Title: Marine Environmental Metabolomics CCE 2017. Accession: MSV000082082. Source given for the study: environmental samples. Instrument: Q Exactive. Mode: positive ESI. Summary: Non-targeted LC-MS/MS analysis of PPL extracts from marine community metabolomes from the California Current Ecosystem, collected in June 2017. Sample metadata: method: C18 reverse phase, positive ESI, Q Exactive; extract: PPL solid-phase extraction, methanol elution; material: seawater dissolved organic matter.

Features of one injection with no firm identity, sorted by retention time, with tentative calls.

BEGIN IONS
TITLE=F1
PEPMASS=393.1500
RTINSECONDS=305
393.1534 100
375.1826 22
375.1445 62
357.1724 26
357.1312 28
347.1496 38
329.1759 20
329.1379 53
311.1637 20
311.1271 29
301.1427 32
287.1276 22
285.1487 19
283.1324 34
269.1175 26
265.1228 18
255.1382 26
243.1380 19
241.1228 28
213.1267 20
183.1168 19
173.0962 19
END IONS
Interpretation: Reads as calcium adduct ion (CaC15H31NO6S+). Estimated probability 0.52.

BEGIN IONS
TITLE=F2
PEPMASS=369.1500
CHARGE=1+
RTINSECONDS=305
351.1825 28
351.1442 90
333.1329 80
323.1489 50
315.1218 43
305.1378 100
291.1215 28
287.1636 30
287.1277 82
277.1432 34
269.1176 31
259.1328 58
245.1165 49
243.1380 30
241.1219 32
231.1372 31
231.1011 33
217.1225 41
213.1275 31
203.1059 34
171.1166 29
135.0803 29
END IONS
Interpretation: Low-mass fragments fit 171.1166 C13H15+, 135.0803 C9H11O+. Formula: undetermined. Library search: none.

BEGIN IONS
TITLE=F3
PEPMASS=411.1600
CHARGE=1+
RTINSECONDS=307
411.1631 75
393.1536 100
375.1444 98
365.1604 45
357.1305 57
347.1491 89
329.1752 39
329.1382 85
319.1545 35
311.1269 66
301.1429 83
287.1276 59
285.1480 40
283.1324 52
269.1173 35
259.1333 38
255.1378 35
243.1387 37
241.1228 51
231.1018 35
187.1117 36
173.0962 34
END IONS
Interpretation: Reads as metal adduct ion. Estimated probability 0.66.

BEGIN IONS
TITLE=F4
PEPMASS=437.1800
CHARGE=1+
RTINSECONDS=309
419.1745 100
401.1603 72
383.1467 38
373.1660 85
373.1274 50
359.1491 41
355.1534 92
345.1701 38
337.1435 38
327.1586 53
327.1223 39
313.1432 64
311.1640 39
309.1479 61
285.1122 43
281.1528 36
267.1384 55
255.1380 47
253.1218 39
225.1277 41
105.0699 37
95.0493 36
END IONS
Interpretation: Precursor loses 2 H2O to 401.1603. Assigned ions: 373.1660 C21H25O6+, 355.1534 C21H23O5+. Ion C22H29O9+, likely [M+H]+ of C22H28O9; structure open. Estimated probability 0.85.

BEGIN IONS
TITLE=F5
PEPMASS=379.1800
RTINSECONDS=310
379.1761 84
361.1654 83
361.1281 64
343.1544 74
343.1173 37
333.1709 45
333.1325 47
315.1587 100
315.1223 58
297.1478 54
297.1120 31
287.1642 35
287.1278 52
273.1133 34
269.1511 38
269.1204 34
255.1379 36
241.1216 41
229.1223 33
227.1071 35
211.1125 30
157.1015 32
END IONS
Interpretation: Low-mass fragments fit 157.1015 C12H13+. Formula: undetermined. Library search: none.

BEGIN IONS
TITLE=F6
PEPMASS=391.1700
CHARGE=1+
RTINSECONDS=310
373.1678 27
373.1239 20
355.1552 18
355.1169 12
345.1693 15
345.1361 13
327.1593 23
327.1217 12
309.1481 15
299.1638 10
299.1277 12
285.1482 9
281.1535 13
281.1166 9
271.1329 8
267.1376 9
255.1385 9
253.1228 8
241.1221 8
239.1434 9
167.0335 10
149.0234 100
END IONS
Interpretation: Formula: undetermined. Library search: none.

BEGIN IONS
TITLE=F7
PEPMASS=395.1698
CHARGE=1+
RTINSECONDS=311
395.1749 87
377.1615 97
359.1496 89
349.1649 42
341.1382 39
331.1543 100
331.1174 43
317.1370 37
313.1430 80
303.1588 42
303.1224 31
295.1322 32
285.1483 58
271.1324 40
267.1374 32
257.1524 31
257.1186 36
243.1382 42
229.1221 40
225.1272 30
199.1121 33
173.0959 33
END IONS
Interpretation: Precursor loses 2 H2O to 359.1496, CH2O2 to 349.1649, 3 H2O to 341.1382, CH2O2 + H2O to 331.1543. Formula: undetermined. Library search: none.

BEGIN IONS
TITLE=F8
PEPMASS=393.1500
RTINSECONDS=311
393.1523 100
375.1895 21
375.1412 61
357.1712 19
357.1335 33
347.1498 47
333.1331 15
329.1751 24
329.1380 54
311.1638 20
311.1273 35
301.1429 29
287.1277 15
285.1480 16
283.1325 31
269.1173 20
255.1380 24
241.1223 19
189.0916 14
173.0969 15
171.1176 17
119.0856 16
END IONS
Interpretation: Reads as calcium adduct ion (CaC15H31NO6S+). Estimated probability 0.52.

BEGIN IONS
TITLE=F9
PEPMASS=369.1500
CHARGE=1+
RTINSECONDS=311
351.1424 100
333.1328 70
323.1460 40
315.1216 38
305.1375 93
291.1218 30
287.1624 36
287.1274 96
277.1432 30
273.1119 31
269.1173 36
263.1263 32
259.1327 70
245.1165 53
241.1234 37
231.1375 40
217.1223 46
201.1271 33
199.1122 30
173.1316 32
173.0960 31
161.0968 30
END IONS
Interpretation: Precursor loses CH2O2 to 323.1460. Formula: undetermined. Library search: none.

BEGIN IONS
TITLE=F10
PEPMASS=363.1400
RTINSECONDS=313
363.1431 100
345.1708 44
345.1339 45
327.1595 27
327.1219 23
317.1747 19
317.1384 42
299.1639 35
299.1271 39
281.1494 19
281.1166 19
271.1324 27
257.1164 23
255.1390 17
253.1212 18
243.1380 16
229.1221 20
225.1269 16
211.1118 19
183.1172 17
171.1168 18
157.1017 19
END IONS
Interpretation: Low-mass fragments fit 171.1168 C13H15+, 157.1017 C12H13+. Formula: undetermined. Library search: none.

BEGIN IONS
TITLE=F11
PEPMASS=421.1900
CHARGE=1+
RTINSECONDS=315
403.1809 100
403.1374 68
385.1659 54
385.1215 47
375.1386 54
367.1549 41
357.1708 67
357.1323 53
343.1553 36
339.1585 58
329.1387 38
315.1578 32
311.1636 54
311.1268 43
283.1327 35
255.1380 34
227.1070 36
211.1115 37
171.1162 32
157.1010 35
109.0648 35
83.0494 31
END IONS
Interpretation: Precursor loses H2O to 403.1809. Low-mass fragments fit 171.1162 C13H15+, 157.1010 C12H13+, 109.0648 C7H9O+, 83.0494 C5H7O+. Formula: undetermined. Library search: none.

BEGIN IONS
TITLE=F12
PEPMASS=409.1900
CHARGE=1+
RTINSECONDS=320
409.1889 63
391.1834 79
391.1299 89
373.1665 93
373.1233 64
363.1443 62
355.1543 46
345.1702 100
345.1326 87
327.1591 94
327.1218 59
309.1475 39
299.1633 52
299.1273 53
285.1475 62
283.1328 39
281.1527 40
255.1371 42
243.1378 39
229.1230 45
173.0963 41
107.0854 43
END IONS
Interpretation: Reads as calcium adduct ion (CaC17H36NO5Cl+). Estimated probability 0.70.

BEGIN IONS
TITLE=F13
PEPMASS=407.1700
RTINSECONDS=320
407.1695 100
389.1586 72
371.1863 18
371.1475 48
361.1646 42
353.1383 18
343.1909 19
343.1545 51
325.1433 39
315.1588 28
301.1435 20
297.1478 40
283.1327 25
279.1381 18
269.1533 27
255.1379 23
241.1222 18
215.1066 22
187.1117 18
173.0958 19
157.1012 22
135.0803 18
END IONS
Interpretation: Precursor loses CH2O2 to 361.1646, 3 H2O to 353.1383, CH2O2 + H2O to 343.1545. Peaks explained: 389.1586 C21H25O7+, 361.1646 C20H25O6+, 343.1545 C20H23O5+, 325.1433 C20H21O4+, 315.1588 C19H23O4+, 297.1478 C19H21O3+. Ion C21H27O8+, likely [M+H]+ of C21H26O8; structure open. Estimated probability 0.85.

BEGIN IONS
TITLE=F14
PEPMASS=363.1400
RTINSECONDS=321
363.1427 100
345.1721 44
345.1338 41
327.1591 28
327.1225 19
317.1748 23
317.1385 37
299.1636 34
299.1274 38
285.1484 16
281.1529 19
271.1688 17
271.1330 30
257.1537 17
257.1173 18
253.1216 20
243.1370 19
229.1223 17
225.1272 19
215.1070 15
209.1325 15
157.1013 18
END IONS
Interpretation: Low-mass fragments fit 157.1013 C12H13+. Formula: undetermined. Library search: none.

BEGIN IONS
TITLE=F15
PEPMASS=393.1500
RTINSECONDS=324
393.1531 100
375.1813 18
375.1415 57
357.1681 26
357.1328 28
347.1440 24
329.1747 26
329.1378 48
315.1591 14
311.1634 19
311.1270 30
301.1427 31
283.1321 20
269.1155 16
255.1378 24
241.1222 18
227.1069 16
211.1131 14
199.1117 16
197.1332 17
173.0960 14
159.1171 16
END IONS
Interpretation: Reads as calcium adduct ion (CaC15H31NO6S+). Estimated probability 0.52.

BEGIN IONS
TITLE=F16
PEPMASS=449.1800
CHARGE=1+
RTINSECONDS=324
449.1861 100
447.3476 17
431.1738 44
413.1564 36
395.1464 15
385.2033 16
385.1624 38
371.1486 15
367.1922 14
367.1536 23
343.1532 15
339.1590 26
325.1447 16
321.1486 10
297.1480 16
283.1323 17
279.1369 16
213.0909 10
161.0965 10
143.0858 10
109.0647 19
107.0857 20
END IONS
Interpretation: Low-mass fragments fit 143.0858 C11H11+, 109.0647 C7H9O+, 107.0857 C8H11+. Formula: undetermined. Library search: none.

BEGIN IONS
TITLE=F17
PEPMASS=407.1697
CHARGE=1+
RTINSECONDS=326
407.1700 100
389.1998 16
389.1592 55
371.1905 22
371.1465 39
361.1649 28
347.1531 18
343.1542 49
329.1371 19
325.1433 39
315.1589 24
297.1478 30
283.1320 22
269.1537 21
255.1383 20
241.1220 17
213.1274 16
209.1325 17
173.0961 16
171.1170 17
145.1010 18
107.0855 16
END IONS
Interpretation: Precursor loses H2O to 389.1592, CH2O2 to 361.1649, CH2O2 + H2O to 343.1542. Fragments: 389.1592 C21H25O7+, 343.1542 C20H23O5+. Ion C21H27O8+, likely [M+H]+ of C21H26O8; structure open. Estimated probability 0.84.

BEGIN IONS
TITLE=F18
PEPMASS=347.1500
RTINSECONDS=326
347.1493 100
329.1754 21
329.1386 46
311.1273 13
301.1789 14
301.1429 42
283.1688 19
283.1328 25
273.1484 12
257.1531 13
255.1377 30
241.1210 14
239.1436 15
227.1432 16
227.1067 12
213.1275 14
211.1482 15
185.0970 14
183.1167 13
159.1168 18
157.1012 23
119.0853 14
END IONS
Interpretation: Precursor loses H2O to 329.1386, C6H10O5 to 185.0970. Fragments: 329.1386 C19H21O5+, 301.1429 C18H21O4+, 283.1328 C18H19O3+, 255.1377 C17H19O2+. Ion C19H23O6+, likely [M+H]+ of C19H22O6; structure open. Estimated probability 0.78.
Chance of each structure for C19H22O6 [M+H]+: 0.09 Gibberellic acid, C=C1CC23CC1(O)CCC2C12C=CC(O)C(C)(C(=O)O1)C2C3C(=O)O; 0.06 Ponalactone A, CC(C)C1OC(=O)C=C2C1=CC1OC(=O)C3(C)C(O)C4OC4C2(C)C13; 0.85 other

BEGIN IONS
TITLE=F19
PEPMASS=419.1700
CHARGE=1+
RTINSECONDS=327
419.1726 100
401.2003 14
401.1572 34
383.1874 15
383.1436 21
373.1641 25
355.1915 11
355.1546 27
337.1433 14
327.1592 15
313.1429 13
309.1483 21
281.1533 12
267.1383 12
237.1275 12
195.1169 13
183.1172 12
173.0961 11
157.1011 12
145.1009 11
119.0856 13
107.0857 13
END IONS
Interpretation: Precursor loses CH2O2 to 373.1641, CH2O2 + H2O to 355.1546. Assigned ions: 373.1641 C21H25O6+, 355.1546 C21H23O5+, 327.1592 C20H23O4+, 309.1483 C20H21O3+. Tentative composition C22H27O8+. Estimated probability 0.73.

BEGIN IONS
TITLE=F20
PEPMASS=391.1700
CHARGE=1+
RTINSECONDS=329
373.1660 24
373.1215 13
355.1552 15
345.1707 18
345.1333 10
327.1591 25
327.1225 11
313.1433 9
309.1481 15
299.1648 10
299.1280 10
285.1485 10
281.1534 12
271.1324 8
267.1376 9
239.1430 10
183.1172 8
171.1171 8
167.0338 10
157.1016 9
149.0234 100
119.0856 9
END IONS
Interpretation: Reads as calcium adduct ion (CaC16H33NO5S+). Estimated probability 0.53.

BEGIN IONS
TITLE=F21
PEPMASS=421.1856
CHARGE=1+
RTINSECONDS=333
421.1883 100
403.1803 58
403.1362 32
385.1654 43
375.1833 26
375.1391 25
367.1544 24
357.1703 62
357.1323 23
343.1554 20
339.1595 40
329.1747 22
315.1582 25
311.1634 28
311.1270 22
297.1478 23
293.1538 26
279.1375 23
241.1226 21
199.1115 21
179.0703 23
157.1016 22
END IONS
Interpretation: Precursor loses 2 H2O to 385.1654, 3 H2O to 367.1544, CH2O2 + H2O to 357.1703, C6H12O6 to 241.1226. Assigned ions: 385.1654 C22H25O6+, 357.1703 C21H25O5+. Ion C22H29O8+, likely [M+H]+ of C22H28O8; structure open. Estimated probability 0.89.

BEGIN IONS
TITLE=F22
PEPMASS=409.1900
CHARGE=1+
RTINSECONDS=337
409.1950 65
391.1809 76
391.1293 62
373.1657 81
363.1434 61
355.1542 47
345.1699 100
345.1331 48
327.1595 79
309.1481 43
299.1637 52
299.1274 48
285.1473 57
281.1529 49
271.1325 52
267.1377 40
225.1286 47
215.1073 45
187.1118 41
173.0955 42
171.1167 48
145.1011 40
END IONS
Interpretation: Reads as calcium adduct ion (CaC17H36NO5Cl+). Estimated probability 0.65.
